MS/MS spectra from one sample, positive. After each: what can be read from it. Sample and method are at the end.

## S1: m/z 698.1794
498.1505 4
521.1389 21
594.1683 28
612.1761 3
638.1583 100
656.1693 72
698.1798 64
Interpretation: Precursor loses C2H2O to 656.1693, C2H4O2 to 638.1583. Elutes at 144 s.

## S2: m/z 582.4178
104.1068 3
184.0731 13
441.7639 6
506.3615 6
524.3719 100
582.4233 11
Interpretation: Formula candidates: C36H56NO5+ (score 0.24, explains 90%). Elutes at 148 s.

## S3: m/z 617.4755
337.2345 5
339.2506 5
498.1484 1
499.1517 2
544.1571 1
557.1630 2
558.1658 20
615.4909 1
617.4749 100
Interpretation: The ion is C36H66NaO6+. This ion alone may not settle the call. Elutes at 156 s.

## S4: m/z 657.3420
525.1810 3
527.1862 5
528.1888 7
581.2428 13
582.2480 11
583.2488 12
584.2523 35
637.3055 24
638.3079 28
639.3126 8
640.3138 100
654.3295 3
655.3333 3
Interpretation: Precursor loses NH3 to 640.3138. Formula candidates: C41H45N4O4+ (score 0.17, explains 58%); C38H46FN4O5+ (score 0.09, explains 62%). Elutes at 158 s.

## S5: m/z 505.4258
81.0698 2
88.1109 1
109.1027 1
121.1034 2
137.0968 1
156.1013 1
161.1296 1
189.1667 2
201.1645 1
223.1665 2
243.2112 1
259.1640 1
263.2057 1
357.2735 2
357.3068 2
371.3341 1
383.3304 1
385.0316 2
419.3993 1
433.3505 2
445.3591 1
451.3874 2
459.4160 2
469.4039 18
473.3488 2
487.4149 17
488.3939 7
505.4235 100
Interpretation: Best ion formula, uncertain: C32H57O4+. Estimated probability 0.62. Elutes at 173 s.
Peaks:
m/z 81.0698 C6H9+
m/z 137.0968 C9H13O+
m/z 201.1645 C15H21+
m/z 243.2112 C18H27+
m/z 459.4160 C31H55O2+
m/z 469.4039 C32H53O2+
m/z 487.4149 C32H55O3+
m/z 505.4235 precursor

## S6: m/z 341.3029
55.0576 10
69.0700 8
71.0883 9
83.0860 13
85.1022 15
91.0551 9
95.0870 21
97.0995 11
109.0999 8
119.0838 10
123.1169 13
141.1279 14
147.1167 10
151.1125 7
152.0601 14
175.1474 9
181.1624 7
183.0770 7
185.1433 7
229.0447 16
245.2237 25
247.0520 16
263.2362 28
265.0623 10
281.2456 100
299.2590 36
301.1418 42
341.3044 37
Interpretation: By mass alone: 141.1279 C9H17O+, 123.1169 C9H15+, 83.0860 C6H11+, 69.0700 C5H9+. Elutes at 176 s.

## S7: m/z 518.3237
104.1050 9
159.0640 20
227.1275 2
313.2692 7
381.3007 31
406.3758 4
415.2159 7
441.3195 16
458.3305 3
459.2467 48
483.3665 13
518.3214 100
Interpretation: Probably LPC 16:0, C24H50NO7P, as [M+Na]+. Estimated probability 0.71. Elutes at 179 s.
Peaks:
m/z 159.0640 C7H11O4+
m/z 227.1275 C12H19O4+
m/z 381.3007 C23H41O4+
m/z 459.2467 C21H41NaO7P+
m/z 518.3214 precursor

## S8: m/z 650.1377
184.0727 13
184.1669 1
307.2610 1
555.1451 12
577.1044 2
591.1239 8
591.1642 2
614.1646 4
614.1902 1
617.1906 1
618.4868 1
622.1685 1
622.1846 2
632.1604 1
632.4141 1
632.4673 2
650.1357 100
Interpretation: Formula candidates: C20H34N3O17P2+ (score 0.08, explains 54%). Elutes at 180 s.

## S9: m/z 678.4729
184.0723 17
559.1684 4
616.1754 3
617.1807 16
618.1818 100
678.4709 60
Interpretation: Best ion formula, uncertain: C35H69NO9P+. Some main peaks are unassigned, so the spectrum may be mixed. Elutes at 194 s.

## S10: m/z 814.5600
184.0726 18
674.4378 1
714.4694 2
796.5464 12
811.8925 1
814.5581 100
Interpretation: Likely formula C44H80NO10P ([M+H]+, ion C44H81NO10P+). Class: Glycerophospholipids. Estimated probability 0.80. Elutes at 195 s.
Peaks:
m/z 184.0726 C5H15NO4P+
m/z 674.4378 C35H65NO9P+
m/z 714.4694 C38H69NO9P+
m/z 796.5464 C44H79NO9P+
m/z 814.5581 precursor

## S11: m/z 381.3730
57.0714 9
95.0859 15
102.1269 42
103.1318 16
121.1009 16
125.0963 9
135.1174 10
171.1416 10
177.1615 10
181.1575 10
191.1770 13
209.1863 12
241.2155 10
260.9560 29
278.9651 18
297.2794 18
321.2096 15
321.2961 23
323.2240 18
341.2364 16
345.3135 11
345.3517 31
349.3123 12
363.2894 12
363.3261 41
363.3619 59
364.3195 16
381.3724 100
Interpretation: Best ion formula, uncertain: C25H49O2+. Elutes at 198 s.

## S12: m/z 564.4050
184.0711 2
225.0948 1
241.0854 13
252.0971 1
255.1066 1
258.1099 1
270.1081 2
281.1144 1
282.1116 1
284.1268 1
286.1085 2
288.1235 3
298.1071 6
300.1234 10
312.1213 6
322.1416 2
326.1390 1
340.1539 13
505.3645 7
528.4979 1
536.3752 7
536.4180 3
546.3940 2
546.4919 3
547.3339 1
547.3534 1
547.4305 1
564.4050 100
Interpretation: Precursor loses H2O to 546.3940. Formula candidates: C36H54NO4+ (score 0.82, explains 79%). If C36H54NO4+: fragment formulas: 546.3940 C36H52NO3+, 536.3752 C34H50NO4+, 505.3645 C34H49O3+, 340.1539 C20H22NO4+, 326.1390 C19H20NO4+, 322.1416 C20H20NO3+, 312.1213 C18H18NO4+, 300.1234 C17H18NO4+, 298.1071 C17H16NO4+, 288.1235 C16H18NO4+, 286.1085 C16H16NO4+, 284.1268 C17H18NO3+, 282.1116 C17H16NO3+, 241.0854 C15H13O3+. Elutes at 203 s.

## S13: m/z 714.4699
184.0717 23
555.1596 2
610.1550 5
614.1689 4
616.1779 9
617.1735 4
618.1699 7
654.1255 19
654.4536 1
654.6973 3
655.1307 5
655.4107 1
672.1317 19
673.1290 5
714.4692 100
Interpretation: Probably PS 32:2, C38H70NO10P, as [M+H-H2O]+. Elutes at 208 s.

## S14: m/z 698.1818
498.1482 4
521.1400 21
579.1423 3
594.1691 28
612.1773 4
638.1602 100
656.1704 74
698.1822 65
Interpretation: Precursor loses C2H2O to 656.1704, C2H4O2 to 638.1602. Elutes at 213 s.

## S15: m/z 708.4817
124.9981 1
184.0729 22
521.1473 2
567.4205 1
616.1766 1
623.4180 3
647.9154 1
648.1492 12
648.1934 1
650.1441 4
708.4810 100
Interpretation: Probably PS 30:0, C36H70NO10P, as [M+H]+. Estimated probability 0.81. Elutes at 213 s.
Peaks:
m/z 184.0729 C5H15NO4P+
m/z 708.4810 precursor

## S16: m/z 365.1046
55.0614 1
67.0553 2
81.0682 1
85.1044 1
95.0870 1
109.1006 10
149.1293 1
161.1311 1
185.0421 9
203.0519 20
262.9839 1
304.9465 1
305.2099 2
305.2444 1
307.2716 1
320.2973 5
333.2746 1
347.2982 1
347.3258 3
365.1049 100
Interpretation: Likely formula C12H22O11 ([M+Na]+, ion C12H22NaO11+). Estimated probability 0.71. Elutes at 215 s.
Peaks:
m/z 109.1006 C8H13+
m/z 185.0421 C6H10NaO5+
m/z 203.0519 C6H12NaO6+
m/z 365.1049 precursor

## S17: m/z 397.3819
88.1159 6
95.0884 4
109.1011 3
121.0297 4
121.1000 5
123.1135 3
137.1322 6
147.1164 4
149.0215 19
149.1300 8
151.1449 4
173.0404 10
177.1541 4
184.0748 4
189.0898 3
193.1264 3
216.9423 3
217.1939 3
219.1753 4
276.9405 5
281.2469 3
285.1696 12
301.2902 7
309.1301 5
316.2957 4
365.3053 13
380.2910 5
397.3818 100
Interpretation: By mass alone: 147.1164 C11H15+, 137.1322 C10H17+, 109.1011 C8H13+. Elutes at 217 s.

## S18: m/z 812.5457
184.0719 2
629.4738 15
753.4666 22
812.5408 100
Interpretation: Best ion formula, uncertain: C42H80NNaO10P+. Class: Glycerophospholipids. This ion alone may not settle the call. Estimated probability 0.85. Elutes at 218 s.
Peaks:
m/z 753.4666 C39H71NaO10P+
m/z 812.5408 precursor

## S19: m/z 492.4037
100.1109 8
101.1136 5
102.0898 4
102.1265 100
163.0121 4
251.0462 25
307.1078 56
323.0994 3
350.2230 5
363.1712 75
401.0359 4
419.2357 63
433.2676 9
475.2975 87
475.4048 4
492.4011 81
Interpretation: By mass alone: 102.1265 C6H16N+, 100.1109 C6H14N+. Elutes at 220 s.

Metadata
Organism: Homo sapiens
Preparation in this study: Serum lipid extraction.
Sample metadata: method: LC-QTOF positive mode; material: serum; clinical group: secondary progressive multiple sclerosis
Title: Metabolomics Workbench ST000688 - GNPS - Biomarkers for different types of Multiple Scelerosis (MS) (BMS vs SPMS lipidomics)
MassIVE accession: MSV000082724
